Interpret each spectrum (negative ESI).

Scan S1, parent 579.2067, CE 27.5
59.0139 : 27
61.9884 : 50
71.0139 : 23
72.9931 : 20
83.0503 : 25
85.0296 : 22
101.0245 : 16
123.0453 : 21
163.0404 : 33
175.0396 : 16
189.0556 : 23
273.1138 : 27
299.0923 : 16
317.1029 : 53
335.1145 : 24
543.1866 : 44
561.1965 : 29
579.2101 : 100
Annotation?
Neutral losses: H2O to 561.1965, 2 H2O to 543.1866. Low-mass fragments fit 123.0453 C7H7O2-, 101.0245 C4H5O3-, 85.0296 C4H5O2-, 83.0503 C5H7O-, 72.9931 C2HO3-, 71.0139 C3H3O2-, 59.0139 C2H3O2-. No formula scored well. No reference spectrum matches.

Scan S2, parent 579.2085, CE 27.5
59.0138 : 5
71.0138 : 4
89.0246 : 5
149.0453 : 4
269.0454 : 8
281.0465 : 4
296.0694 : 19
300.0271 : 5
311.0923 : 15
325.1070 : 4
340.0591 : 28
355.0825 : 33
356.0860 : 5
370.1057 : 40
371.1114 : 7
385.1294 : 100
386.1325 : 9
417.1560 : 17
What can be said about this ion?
Neutral losses: C6H10O5 to 417.1560. Fragment formulas: 417.1560 C22H25O8-, 385.1294 C21H21O7-, 355.0825 C19H15O7-. Ion C28H35O13-, likely [M-H]- of C28H36O13; structure open. Estimated probability 0.84.

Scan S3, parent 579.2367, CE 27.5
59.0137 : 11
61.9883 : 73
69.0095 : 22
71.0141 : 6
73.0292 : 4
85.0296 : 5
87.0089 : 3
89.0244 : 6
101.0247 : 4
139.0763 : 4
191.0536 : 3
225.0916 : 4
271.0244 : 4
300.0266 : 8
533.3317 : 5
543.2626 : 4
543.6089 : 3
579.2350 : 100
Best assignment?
Low-mass fragments fit 101.0247 C4H5O3-, 89.0244 C3H5O3-, 85.0296 C4H5O2-, 73.0292 C3H5O2-, 71.0141 C3H3O2-, 69.0095 C2HN2O-, 59.0137 C2H3O2-. No formula scored well. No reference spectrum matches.

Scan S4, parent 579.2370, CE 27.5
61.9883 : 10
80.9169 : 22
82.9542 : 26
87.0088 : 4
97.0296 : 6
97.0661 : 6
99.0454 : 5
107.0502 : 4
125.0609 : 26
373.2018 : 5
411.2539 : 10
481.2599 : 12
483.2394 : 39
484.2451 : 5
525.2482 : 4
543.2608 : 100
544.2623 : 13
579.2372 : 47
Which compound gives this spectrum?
Neutral losses: HCl to 543.2608. Peaks explained: 543.2608 C30H39O9-, 483.2394 C28H35O7-, 82.9542 ClO3-. Best ion formula, uncertain: C30H40ClO9-. Estimated probability 0.84.

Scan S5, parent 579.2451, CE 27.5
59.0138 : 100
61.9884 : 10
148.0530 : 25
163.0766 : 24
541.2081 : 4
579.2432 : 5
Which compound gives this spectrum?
Fragment formulas: 163.0766 C10H11O2-, 59.0138 C2H3O2-. Best ion formula, uncertain: C29H39O12-. Estimated probability 0.52.

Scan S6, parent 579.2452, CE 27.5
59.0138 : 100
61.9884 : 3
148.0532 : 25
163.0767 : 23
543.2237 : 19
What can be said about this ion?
Neutral losses: 2 H2O to 543.2237. Fragments: 543.2237 C29H35O10-, 163.0767 C10H11O2-, 59.0138 C2H3O2-. Best ion formula, uncertain: C29H39O12-. Estimated probability 0.52.

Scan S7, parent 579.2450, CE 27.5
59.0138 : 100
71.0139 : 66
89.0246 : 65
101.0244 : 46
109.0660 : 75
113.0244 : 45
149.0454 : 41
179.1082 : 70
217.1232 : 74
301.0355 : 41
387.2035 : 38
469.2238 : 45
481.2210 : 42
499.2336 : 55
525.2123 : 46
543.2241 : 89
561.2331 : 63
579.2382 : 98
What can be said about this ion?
Neutral losses: 2 H2O to 543.2241. Low-mass fragments fit 113.0244 C5H5O3-, 109.0660 C7H9O-, 101.0244 C4H5O3-, 89.0246 C3H5O3-, 71.0139 C3H3O2-, 59.0138 C2H3O2-. Often a marker: 113.0244 (hexuronic acid or hexose fragment), 89.0246 (lactate); isomers are possible. No formula scored well. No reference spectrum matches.

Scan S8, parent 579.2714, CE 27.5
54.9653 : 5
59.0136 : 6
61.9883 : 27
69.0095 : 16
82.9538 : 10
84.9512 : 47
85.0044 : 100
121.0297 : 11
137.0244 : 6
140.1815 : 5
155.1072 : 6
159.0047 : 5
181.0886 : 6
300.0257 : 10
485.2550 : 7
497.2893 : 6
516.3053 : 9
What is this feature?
Low-mass fragments fit 69.0095 C2HN2O-, 59.0136 C2H3O2-. No formula scored well. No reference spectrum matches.

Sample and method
Species named by the depositors: Schisandra chinensis
Instrument: Q Exactive
Project: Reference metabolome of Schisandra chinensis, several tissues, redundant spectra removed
